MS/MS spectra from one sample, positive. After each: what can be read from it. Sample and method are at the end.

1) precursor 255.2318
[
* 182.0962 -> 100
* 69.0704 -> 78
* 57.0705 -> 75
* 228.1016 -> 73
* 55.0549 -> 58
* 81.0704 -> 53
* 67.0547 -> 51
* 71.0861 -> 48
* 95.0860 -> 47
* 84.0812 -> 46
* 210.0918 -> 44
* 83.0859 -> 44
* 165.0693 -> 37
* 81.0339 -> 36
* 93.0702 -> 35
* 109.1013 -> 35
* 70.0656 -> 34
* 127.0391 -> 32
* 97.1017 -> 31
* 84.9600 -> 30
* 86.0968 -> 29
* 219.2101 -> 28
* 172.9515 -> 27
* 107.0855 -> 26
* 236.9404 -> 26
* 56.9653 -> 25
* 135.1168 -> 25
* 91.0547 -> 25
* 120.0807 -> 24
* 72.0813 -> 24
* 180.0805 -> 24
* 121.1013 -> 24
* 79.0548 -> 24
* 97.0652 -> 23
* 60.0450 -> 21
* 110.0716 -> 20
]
By mass alone: 109.1013 C8H13+, 97.1017 C7H13+, 97.0652 C6H9O+, 95.0860 C7H11+, 83.0859 C6H11+, 81.0704 C6H9+, 71.0861 C5H11+, 69.0704 C5H9+, 67.0547 C5H7+, 57.0705 C4H9+, 55.0549 C4H7+. No formula scored well. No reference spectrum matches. It comes off at 0.9 min.

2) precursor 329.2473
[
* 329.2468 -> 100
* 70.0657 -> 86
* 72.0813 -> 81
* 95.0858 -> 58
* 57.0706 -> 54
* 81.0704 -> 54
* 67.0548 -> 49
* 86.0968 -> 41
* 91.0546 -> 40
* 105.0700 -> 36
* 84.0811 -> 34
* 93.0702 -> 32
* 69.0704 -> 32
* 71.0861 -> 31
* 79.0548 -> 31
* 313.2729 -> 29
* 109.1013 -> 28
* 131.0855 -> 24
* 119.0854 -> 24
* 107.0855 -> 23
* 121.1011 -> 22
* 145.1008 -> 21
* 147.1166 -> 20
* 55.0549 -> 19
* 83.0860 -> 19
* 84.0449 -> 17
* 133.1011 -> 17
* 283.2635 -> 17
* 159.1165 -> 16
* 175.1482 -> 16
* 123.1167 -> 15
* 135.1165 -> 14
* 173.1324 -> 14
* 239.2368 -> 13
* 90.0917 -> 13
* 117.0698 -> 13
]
By mass alone: 173.1324 C13H17+, 159.1165 C12H15+, 147.1166 C11H15+, 145.1008 C11H13+, 135.1165 C10H15+, 133.1011 C10H13+, 131.0855 C10H11+, 123.1167 C9H15+, 119.0854 C9H11+, 117.0698 C9H9+, 109.1013 C8H13+, 107.0855 C8H11+, 105.0700 C8H9+, 95.0858 C7H11+, 93.0702 C7H9+, 91.0546 C7H7+, 90.0917 C4H12NO+, 86.0968 C5H12N+, 84.0811 C5H10N+, 84.0449 C4H6NO+, 83.0860 C6H11+, 81.0704 C6H9+, 79.0548 C6H7+, 72.0813 C4H10N+, 71.0861 C5H11+, 70.0657 C4H8N+, 69.0704 C5H9+, 67.0548 C5H7+, 57.0706 C4H9+, 55.0549 C4H7+. Possible markers: 91.0546 (benzyl or tropylium), 86.0968 (leucine or isoleucine immonium), 84.0811 (lysine or pipecolate immonium). No formula scored well. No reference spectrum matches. It comes off at 0.9 min.

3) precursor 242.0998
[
* 242.0992 -> 100 (C9H17NNaO5+ (precursor))
* 86.0968 -> 34 (C5H12N+ (loss of C4H5NaO5))
* 84.0448 -> 27 (C4H6NO+ (loss of C5H11NaO4))
* 197.1285 -> 17
* 132.1017 -> 14 (C6H14NO2+ (loss of C3H3NaO3))
* 70.0656 -> 12 (C4H8N+ (loss of C5H9NaO5))
* 95.0858 -> 8 (C7H11+ (loss of C2H6NNaO5))
* 112.0505 -> 8
* 172.9521 -> 8
* 69.0704 -> 7 (C5H9+ (loss of C4H8NNaO5))
* 81.0702 -> 7 (C6H9+ (loss of C3H8NNaO5))
* 84.0811 -> 7 (C5H10N+ (loss of C4H7NaO5))
* 224.0879 -> 6
* 55.0549 -> 6 (C4H7+ (loss of C5H10NNaO5))
* 153.0522 -> 6 (C6H10NaO3+ (loss of C3H7NO2))
* 67.0548 -> 6 (C5H7+ (loss of C4H10NNaO5))
* 72.0812 -> 6 (C4H10N+ (loss of C5H7NaO5))
* 240.1216 -> 6
* 112.0372 -> 6 (C3H7NNaO2+ (loss of C6H10O3))
* 124.0761 -> 5 (C7H10NO+ (loss of C2H7NaO4))
* 56.9655 -> 4
* 154.9419 -> 4
* 109.1010 -> 4 (C8H13+ (loss of CH4NNaO5))
* 98.9843 -> 4
* 57.0705 -> 4 (C4H9+ (loss of C5H8NNaO5))
* 120.0808 -> 4 (C8H10N+ (loss of CH7NaO5))
* 83.0607 -> 4
* 57.0341 -> 4 (C3H5O+ (loss of C6H12NNaO4))
* 91.0545 -> 4 (C7H7+ (loss of C2H10NNaO5))
* 105.0700 -> 4 (C8H9+ (loss of CH8NNaO5))
* 129.1020 -> 4
* 114.0662 -> 3
* 194.9428 -> 3
* 93.0701 -> 3 (C7H9+ (loss of C2H8NNaO5))
* 108.0444 -> 3 (C6H6NO+ (loss of C3H11NaO4))
* 184.9690 -> 3
]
Ion C9H17NNaO5+, likely [M+Na]+ of C9H17NO5; structure open. This scan alone may not settle the call. It comes off at 0.9 min.
Candidates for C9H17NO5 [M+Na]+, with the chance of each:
- 0.10 pantothenic acid, CC(C)(CO)C(O)C(=O)NCCC(=O)O
- 0.04 3-[(2,4-dihydroxy-4-methylpentanoyl)amino]propanoic acid, CC(C)(O)CC(O)C(=O)NCCC(=O)O
- 0.86 other

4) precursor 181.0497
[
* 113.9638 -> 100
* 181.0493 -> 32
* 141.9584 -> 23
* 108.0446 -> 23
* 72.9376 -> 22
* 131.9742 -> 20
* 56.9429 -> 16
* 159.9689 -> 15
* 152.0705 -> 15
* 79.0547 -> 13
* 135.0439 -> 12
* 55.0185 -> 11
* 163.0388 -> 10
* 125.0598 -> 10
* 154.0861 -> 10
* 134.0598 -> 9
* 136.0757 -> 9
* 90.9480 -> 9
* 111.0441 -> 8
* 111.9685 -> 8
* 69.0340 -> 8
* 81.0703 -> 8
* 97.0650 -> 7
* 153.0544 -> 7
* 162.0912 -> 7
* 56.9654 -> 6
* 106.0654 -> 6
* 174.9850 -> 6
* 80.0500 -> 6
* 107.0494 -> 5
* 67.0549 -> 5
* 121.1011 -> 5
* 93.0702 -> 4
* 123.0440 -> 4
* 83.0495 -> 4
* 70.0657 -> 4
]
Precursor loses H2O to 163.0388, CH2O2 to 135.0439. By mass alone: 125.0598 C7H9O2+, 111.0441 C6H7O2+, 108.0446 C6H6NO+, 107.0494 C7H7O+, 79.0547 C6H7+, 69.0340 C4H5O+, 67.0549 C5H7+, 55.0185 C3H3O+. No formula scored well. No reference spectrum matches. It comes off at 0.9 min.

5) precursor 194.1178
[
* 172.9523 -> 100
* 194.1173 -> 93 (C11H16NO2+ (precursor))
* 135.0440 -> 82 (C8H7O2+ (loss of C3H9N))
* 154.9415 -> 53
* 89.0601 -> 24
* 190.9633 -> 22
* 136.9310 -> 21
* 120.0809 -> 20 (C8H10N+ (loss of C3H6O2))
* 58.0658 -> 20 (C3H8N+ (loss of C8H8O2))
* 188.9244 -> 19
* 107.0493 -> 16 (C7H7O+ (loss of C4H9NO))
* 91.0546 -> 14 (C7H7+ (loss of C4H9NO2))
* 56.9654 -> 13
* 81.0703 -> 13 (C6H9+ (loss of C5H7NO2))
* 81.0339 -> 13 (C5H5O+ (loss of C6H11NO))
* 93.0702 -> 12 (C7H9+ (loss of C4H7NO2))
* 148.0755 -> 12 (C9H10NO+ (loss of C2H6O))
* 67.0548 -> 12 (C5H7+ (loss of C6H9NO2))
* 136.0757 -> 11 (C8H10NO+ (loss of C3H6O))
* 105.0702 -> 11 (C8H9+ (loss of C3H7NO2))
* 152.0704 -> 11 (C8H10NO2+ (loss of C3H6))
* 70.0657 -> 11 (C4H8N+ (loss of C7H8O2))
* 79.0547 -> 10 (C6H7+ (loss of C5H9NO2))
* 120.0445 -> 10 (C7H6NO+ (loss of C4H10O))
* 170.9138 -> 10
* 121.0284 -> 9 (C7H5O2+ (loss of C4H11N))
* 138.0661 -> 9
* 95.0858 -> 8 (C7H11+ (loss of C4H5NO2))
* 149.0118 -> 8
* 109.0649 -> 7 (C7H9O+ (loss of C4H7NO))
* 95.0495 -> 7 (C6H7O+ (loss of C5H9NO))
* 136.0473 -> 7
* 164.9845 -> 7
* 98.0603 -> 6 (C5H8NO+ (loss of C6H8O))
* 192.1012 -> 6
* 69.0705 -> 6 (C5H9+ (loss of C6H7NO2))
]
Ion C11H16NO2+, likely [M+H]+ of C11H15NO2; structure open. It comes off at 1.0 min.

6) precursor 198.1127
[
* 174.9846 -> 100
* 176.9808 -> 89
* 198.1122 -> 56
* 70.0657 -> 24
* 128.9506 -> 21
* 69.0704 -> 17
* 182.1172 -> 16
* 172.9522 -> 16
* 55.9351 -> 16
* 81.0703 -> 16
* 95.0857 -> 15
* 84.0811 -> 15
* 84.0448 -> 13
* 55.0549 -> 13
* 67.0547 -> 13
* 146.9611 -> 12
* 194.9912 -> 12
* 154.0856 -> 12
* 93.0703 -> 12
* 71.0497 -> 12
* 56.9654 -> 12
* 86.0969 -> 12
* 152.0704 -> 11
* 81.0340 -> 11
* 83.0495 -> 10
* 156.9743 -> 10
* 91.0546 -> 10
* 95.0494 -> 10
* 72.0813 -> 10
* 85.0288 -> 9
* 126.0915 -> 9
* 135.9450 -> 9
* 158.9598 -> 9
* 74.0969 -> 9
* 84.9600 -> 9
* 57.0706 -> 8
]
The ion is C10H16NO3+. It comes off at 1.0 min.

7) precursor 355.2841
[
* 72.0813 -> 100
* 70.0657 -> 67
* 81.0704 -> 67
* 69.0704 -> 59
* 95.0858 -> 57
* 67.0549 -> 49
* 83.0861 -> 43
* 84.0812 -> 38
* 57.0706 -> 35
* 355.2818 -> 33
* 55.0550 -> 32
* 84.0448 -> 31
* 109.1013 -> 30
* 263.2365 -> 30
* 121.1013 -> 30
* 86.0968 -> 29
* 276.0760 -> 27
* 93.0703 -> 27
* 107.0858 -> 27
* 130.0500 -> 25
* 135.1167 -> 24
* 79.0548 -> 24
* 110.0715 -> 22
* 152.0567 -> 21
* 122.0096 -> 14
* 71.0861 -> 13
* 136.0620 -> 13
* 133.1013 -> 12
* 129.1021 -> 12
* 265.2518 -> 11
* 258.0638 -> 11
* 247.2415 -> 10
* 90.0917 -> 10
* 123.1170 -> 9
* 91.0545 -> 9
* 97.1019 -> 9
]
By mass alone: 136.0620 C5H6N5+, 135.1167 C10H15+, 133.1013 C10H13+, 130.0500 C5H8NO3+, 123.1170 C9H15+, 110.0715 C5H8N3+, 109.1013 C8H13+, 107.0858 C8H11+, 97.1019 C7H13+, 95.0858 C7H11+, 93.0703 C7H9+, 91.0545 C7H7+, 90.0917 C4H12NO+, 86.0968 C5H12N+, 84.0812 C5H10N+, 84.0448 C4H6NO+, 83.0861 C6H11+, 81.0704 C6H9+, 79.0548 C6H7+, 72.0813 C4H10N+, 71.0861 C5H11+, 70.0657 C4H8N+, 69.0704 C5H9+, 67.0549 C5H7+, 57.0706 C4H9+, 55.0550 C4H7+. Possible markers: 110.0715 (histidine immonium), 86.0968 (leucine or isoleucine immonium), 84.0812 (lysine or pipecolate immonium). No formula scored well. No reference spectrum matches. It comes off at 1.0 min.

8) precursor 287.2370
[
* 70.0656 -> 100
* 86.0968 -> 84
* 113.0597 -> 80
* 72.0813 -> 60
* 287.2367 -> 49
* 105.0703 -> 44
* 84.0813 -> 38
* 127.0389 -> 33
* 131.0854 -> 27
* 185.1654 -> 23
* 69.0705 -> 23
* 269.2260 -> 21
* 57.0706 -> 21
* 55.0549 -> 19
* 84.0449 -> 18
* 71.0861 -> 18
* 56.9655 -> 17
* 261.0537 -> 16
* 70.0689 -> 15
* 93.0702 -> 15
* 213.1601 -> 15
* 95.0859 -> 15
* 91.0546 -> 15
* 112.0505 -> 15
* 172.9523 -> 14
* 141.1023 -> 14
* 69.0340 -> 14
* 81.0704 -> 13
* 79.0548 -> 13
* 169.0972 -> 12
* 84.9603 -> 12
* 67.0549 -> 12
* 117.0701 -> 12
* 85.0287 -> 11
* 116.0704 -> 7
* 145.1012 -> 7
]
By mass alone: 145.1012 C11H13+, 131.0854 C10H11+, 117.0701 C9H9+, 105.0703 C8H9+, 95.0859 C7H11+, 93.0702 C7H9+, 91.0546 C7H7+, 86.0968 C5H12N+, 85.0287 C4H5O2+, 84.0813 C5H10N+, 84.0449 C4H6NO+, 81.0704 C6H9+, 79.0548 C6H7+, 72.0813 C4H10N+, 71.0861 C5H11+, 70.0656 C4H8N+, 69.0705 C5H9+, 69.0340 C4H5O+, 67.0549 C5H7+, 57.0706 C4H9+, 55.0549 C4H7+. Possible markers: 91.0546 (benzyl or tropylium), 86.0968 (leucine or isoleucine immonium), 84.0813 (lysine or pipecolate immonium). No formula scored well. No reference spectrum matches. It comes off at 1.0 min.

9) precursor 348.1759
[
* 86.0968 -> 100 (C5H12N+)
* 136.0617 -> 99 (C4H10NO4+)
* 217.0815 -> 72 (C8H13N2O5+ (loss of C6H13NO2))
* 60.0450 -> 58 (C2H6NO+)
* 189.0862 -> 55
* 84.0448 -> 52 (C4H6NO+)
* 84.0811 -> 48 (C5H10N+)
* 70.0657 -> 45 (C4H8N+)
* 152.0565 -> 41 (C4H10NO5+ (loss of C10H16N2O2))
* 126.0547 -> 41 (C6H8NO2+)
* 72.0813 -> 33 (C4H10N+)
* 67.0548 -> 31 (C5H7+)
* 81.0703 -> 28 (C6H9+)
* 95.0859 -> 26 (C7H11+)
* 87.0557 -> 22 (C3H7N2O+)
* 107.0856 -> 21 (C8H11+)
* 132.1019 -> 21 (C6H14NO2+)
* 79.0549 -> 19 (C6H7+)
* 154.0499 -> 19 (C7H8NO3+ (loss of C7H18N2O4))
* 93.0701 -> 19 (C7H9+)
* 171.0760 -> 18 (C7H11N2O3+ (loss of C7H15NO4))
* 69.0703 -> 18 (C5H9+)
* 121.1012 -> 18
* 135.1167 -> 18 (C10H15+)
* 144.0653 -> 18 (C6H10NO3+)
* 55.0549 -> 17 (C4H7+)
* 102.0552 -> 11 (C4H8NO2+)
* 91.0545 -> 10 (C7H7+)
* 98.0603 -> 10 (C5H8NO+)
* 201.1225 -> 9
* 126.0216 -> 9
* 129.1021 -> 9 (C6H13N2O+)
* 110.0714 -> 8 (C5H8N3+)
* 74.0606 -> 8 (C3H8NO+)
* 119.0852 -> 8 (C9H11+)
* 109.1009 -> 7 (C8H13+)
]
Ion C14H26N3O7+, likely [M+H]+ of C14H25N3O7; structure open. It comes off at 1.0 min.
Candidates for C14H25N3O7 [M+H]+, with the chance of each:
- 0.08 Thr-Asp-Leu, CC(C)CC(NC(=O)C(CC(=O)O)NC(=O)C(N)C(C)O)C(=O)O
- 0.05 Thr-Asp-Ile, CCC(C)C(NC(=O)C(CC(=O)O)NC(=O)C(N)C(C)O)C(=O)O
- 0.05 Ser-Glu-Leu, CC(C)CC(NC(=O)C(CCC(=O)O)NC(=O)C(N)CO)C(=O)O
- 0.82 other

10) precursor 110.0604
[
* 110.0601 -> 100 (C6H8NO+ (precursor))
* 82.0655 -> 12 (C5H8N+ (loss of CO))
* 87.0044 -> 9
* 67.0547 -> 7 (C5H7+ (loss of HNCO))
* 55.0549 -> 6 (C4H7+ (loss of C2HNO))
* 83.0495 -> 6 (C5H7O+ (loss of HCN))
* 88.0045 -> 6
* 81.0339 -> 6 (C5H5O+ (loss of CH3N))
* 68.0500 -> 4 (C4H6N+ (loss of C2H2O))
* 83.0607 -> 4
* 82.0530 -> 3
* 97.0096 -> 3
* 65.0391 -> 3 (C5H5+ (loss of CH3NO))
* 53.0392 -> 2 (C4H5+ (loss of C2H3NO))
* 80.0499 -> 2 (C5H6N+ (loss of CH2O))
* 84.0153 -> 2
* 55.0186 -> 2 (C3H3O+ (loss of C3H5N))
* 108.0443 -> 2
* 81.0702 -> 2
* 56.9654 -> 2
* 67.0421 -> 2
* 92.0498 -> 1 (C6H6N+ (loss of H2O))
* 84.0811 -> 1
* 98.0073 -> 1
* 93.0702 -> 1
* 79.0546 -> 1
* 77.9991 -> 1
* 94.0653 -> 1
* 94.0288 -> 1 (C5H4NO+ (loss of CH4))
* 70.9423 -> 1
* 89.0022 -> 1
* 69.0703 -> 1
* 77.0133 -> 1
* 96.0095 -> 1
* 84.0448 -> 1 (C4H6NO+ (loss of C2H2))
* 91.0546 -> 1
]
The ion is C6H8NO+. This scan alone may not settle the call. It comes off at 1.0 min.

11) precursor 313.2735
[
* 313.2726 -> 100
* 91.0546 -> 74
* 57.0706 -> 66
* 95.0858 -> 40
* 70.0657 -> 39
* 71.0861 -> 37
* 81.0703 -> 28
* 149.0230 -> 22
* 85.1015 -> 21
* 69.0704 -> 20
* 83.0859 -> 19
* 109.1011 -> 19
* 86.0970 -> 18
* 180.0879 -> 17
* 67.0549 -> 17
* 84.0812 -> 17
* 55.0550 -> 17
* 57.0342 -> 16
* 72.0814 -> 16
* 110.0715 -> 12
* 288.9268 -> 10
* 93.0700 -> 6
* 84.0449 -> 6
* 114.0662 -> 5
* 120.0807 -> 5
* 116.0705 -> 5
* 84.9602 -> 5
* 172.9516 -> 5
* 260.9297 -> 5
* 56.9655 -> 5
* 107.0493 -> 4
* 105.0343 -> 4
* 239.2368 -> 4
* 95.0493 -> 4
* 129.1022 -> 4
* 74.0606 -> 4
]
By mass alone: 110.0715 C5H8N3+, 109.1011 C8H13+, 107.0493 C7H7O+, 95.0858 C7H11+, 95.0493 C6H7O+, 93.0700 C7H9+, 91.0546 C7H7+, 86.0970 C5H12N+, 85.1015 C6H13+, 84.0812 C5H10N+, 84.0449 C4H6NO+, 83.0859 C6H11+, 81.0703 C6H9+, 74.0606 C3H8NO+, 72.0814 C4H10N+, 71.0861 C5H11+, 70.0657 C4H8N+, 69.0704 C5H9+, 67.0549 C5H7+, 57.0706 C4H9+, 57.0342 C3H5O+, 55.0550 C4H7+. Possible markers: 110.0715 (histidine immonium), 91.0546 (benzyl or tropylium), 86.0970 (leucine or isoleucine immonium). No formula scored well. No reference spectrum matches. It comes off at 1.0 min.

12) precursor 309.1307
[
* 309.1300 -> 100 (C12H17N6O4+ (precursor))
* 76.0221 -> 51
* 84.0448 -> 41 (C4H6NO+)
* 179.0483 -> 28
* 70.0657 -> 18 (C4H8N+)
* 67.0548 -> 17 (C5H7+)
* 162.0217 -> 17
* 130.0498 -> 16 (C5H8NO3+ (loss of C7H9N5O))
* 81.0704 -> 16 (C6H9+)
* 137.0456 -> 15 (C5H5N4O+ (loss of C7H12N2O3))
* 110.0714 -> 13 (C5H8N3+ (loss of C7H9N3O4))
* 95.0857 -> 13 (C7H11+)
* 84.0812 -> 12 (C5H10N+)
* 86.0969 -> 12 (C5H12N+)
* 277.2152 -> 11
* 69.0704 -> 10 (C5H9+)
* 116.0166 -> 10
* 93.0702 -> 9 (C7H9+)
* 79.0546 -> 9 (C6H7+)
* 55.0549 -> 8 (C4H7+)
* 264.1701 -> 8
* 129.1024 -> 6 (C6H13N2O+ (loss of C6H4N4O3))
* 233.0593 -> 6
* 107.0857 -> 6 (C8H11+)
* 81.0340 -> 6 (C5H5O+)
* 91.0546 -> 6 (C7H7+)
* 72.0813 -> 6 (C4H10N+)
* 109.1014 -> 6 (C8H13+)
* 58.9956 -> 6
* 95.0607 -> 5 (C5H7N2+)
* 71.0860 -> 5 (C5H11+)
* 151.1115 -> 5
* 126.0220 -> 5
* 57.0705 -> 5 (C4H9+)
* 85.0482 -> 3
* 144.0112 -> 3
]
Ion formula probably C12H17N6O4+. Another ion of the same compound would help confirm this. It comes off at 1.0 min.

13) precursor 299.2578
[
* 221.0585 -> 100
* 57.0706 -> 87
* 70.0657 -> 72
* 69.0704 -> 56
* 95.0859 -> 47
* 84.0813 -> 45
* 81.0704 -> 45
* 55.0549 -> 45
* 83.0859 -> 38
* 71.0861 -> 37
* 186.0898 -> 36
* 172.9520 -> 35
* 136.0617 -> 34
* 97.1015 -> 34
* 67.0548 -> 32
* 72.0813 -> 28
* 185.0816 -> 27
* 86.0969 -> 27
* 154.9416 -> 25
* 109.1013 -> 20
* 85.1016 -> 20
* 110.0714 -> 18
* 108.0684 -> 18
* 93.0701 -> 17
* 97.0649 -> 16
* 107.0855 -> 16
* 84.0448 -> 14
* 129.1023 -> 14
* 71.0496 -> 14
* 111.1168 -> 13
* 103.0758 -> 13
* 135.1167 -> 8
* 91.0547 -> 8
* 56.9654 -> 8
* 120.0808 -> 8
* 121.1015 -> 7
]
By mass alone: 111.1168 C8H15+, 109.1013 C8H13+, 103.0758 C5H11O2+, 97.1015 C7H13+, 97.0649 C6H9O+, 95.0859 C7H11+, 93.0701 C7H9+, 91.0547 C7H7+, 86.0969 C5H12N+, 85.1016 C6H13+, 84.0813 C5H10N+, 84.0448 C4H6NO+, 83.0859 C6H11+, 81.0704 C6H9+, 72.0813 C4H10N+, 71.0861 C5H11+, 71.0496 C4H7O+, 70.0657 C4H8N+, 69.0704 C5H9+, 67.0548 C5H7+, 57.0706 C4H9+, 55.0549 C4H7+. Possible markers: 86.0969 (leucine or isoleucine immonium), 84.0813 (lysine or pipecolate immonium), 70.0657 (proline immonium). No formula scored well. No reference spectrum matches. It comes off at 1.0 min.

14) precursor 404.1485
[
* 97.0650 -> 100 (C6H9O+)
* 179.0483 -> 90
* 86.0969 -> 86 (C5H12N+)
* 76.0221 -> 84 (C2H6NS+)
* 97.0287 -> 78 (C5H5O2+)
* 84.0448 -> 55 (C4H6NO+)
* 162.0216 -> 37
* 308.0885 -> 34 (C13H14N3O6+ (loss of C3H12OS))
* 72.0813 -> 31 (C4H10N+)
* 84.0811 -> 25 (C5H10N+)
* 116.0166 -> 22 (C4H6NOS+)
* 70.0657 -> 22 (C4H8N+)
* 130.0499 -> 19 (C5H8NO3+)
* 233.0589 -> 16 (C8H13N2O4S+ (loss of C8H13NO3))
* 79.0548 -> 16 (C6H7+)
* 81.0703 -> 16 (C6H9+)
* 247.1285 -> 15 (C10H19N2O5+ (loss of C6H7NO2S))
* 136.0624 -> 13
* 173.1288 -> 9 (C8H17N2O2+)
* 144.0107 -> 8 (C5H6NO2S+)
* 58.9956 -> 8 (C2H3S+)
* 95.0858 -> 7 (C7H11+)
* 402.3438 -> 7
* 67.0549 -> 7 (C5H7+)
* 69.0703 -> 7 (C5H9+)
* 93.0701 -> 6 (C7H9+)
* 105.0700 -> 6 (C8H9+)
* 110.0715 -> 6 (C5H8N3+)
* 324.8455 -> 6
* 57.0705 -> 6 (C4H9+)
* 385.3438 -> 5
* 116.0711 -> 5 (C5H10NO2+)
* 74.0606 -> 5 (C3H8NO+)
* 142.0320 -> 5 (C6H8NOS+)
* 98.0685 -> 5
* 129.1021 -> 5 (C6H13N2O+)
]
Ion C16H26N3O7S+, likely [M+H]+ of C16H25N3O7S; structure open. It comes off at 1.0 min.

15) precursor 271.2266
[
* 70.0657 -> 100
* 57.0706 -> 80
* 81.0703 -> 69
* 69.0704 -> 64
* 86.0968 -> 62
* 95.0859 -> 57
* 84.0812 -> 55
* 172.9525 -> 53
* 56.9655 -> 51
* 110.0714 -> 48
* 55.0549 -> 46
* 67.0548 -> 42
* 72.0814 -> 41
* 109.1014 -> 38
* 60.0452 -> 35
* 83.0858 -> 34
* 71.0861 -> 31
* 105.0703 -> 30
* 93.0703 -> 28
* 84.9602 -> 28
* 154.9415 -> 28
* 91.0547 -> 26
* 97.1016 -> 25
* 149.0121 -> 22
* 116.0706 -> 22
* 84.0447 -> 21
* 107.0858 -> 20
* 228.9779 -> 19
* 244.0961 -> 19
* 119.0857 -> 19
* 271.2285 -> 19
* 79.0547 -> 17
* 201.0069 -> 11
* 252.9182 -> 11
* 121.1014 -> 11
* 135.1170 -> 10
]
By mass alone: 109.1014 C8H13+, 97.1016 C7H13+, 95.0859 C7H11+, 83.0858 C6H11+, 81.0703 C6H9+, 71.0861 C5H11+, 70.0657 C4H8N+, 69.0704 C5H9+, 67.0548 C5H7+, 60.0452 C2H6NO+, 57.0706 C4H9+, 55.0549 C4H7+. Possible markers: 70.0657 (proline immonium). No formula scored well. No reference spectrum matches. It comes off at 1.0 min.

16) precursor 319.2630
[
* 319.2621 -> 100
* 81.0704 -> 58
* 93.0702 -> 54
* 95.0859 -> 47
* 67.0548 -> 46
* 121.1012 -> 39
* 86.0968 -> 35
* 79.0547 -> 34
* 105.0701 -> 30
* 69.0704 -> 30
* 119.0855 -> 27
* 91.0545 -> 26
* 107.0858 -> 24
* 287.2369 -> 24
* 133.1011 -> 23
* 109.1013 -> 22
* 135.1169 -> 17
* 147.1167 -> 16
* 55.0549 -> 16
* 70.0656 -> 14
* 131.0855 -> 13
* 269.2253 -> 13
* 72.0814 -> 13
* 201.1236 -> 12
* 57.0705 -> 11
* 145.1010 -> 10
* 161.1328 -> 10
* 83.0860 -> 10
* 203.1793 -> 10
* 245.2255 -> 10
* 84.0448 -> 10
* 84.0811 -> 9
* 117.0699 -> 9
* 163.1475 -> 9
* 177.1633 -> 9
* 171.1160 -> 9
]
Precursor loses CH4O to 287.2369. By mass alone: 161.1328 C12H17+, 147.1167 C11H15+, 145.1010 C11H13+, 135.1169 C10H15+, 133.1011 C10H13+, 131.0855 C10H11+, 119.0855 C9H11+, 117.0699 C9H9+, 109.1013 C8H13+, 107.0858 C8H11+, 105.0701 C8H9+, 95.0859 C7H11+, 93.0702 C7H9+, 91.0545 C7H7+, 86.0968 C5H12N+, 84.0811 C5H10N+, 84.0448 C4H6NO+, 83.0860 C6H11+, 81.0704 C6H9+, 79.0547 C6H7+, 72.0814 C4H10N+, 70.0656 C4H8N+, 69.0704 C5H9+, 67.0548 C5H7+, 57.0705 C4H9+, 55.0549 C4H7+. Possible markers: 91.0545 (benzyl or tropylium), 86.0968 (leucine or isoleucine immonium), 84.0811 (lysine or pipecolate immonium). No formula scored well. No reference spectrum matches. It comes off at 1.0 min.

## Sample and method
Species: Mus musculus
Mass spectrometer: Q Exactive Plus
Study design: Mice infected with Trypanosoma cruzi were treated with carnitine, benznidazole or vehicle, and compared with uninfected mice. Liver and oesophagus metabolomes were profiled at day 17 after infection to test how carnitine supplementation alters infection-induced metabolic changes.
Sample: time: 17 days after infection; method: C8 column, positive mode, Q Exactive Plus; treatment: infected, benznidazole; material: oesophagus; strain: C3H/HeJ; health: acute Chagas disease
Project: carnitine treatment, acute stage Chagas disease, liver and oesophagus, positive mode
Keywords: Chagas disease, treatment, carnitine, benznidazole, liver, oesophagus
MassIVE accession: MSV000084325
